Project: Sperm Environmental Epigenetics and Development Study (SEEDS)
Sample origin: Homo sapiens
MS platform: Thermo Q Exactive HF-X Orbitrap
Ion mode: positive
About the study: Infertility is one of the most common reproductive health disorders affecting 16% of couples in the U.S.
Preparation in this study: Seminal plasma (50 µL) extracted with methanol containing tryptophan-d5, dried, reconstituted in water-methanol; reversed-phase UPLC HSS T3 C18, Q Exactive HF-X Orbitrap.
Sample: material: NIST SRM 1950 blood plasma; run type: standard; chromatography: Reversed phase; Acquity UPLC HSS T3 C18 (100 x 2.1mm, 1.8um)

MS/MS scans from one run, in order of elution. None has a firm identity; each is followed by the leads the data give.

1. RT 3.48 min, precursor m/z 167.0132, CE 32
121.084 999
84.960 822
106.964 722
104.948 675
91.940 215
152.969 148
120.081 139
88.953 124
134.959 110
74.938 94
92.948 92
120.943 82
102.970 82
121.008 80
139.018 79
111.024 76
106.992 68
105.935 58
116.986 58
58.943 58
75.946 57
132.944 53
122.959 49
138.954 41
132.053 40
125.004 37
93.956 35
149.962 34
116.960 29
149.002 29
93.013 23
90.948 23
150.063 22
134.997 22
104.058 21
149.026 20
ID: Reads as inorganic or metal-containing ion. Confidence 0.80. The spectrum may be mixed.

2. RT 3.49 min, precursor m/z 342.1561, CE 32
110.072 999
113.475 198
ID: Composition C17H20N5O3+; not identified further. Class: Carboxylic acids and derivatives. This scan alone may not settle the call. Confidence 0.98.

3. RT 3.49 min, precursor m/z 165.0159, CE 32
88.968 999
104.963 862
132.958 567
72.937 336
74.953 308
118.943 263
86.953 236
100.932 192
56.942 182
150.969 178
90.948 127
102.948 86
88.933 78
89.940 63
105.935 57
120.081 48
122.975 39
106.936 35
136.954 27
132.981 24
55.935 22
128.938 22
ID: Composition C6H6NaO4+; not identified further. Another ion of the same compound would help confirm this. Much of the strong signal is not assigned to this ion. The spectrum may be mixed.
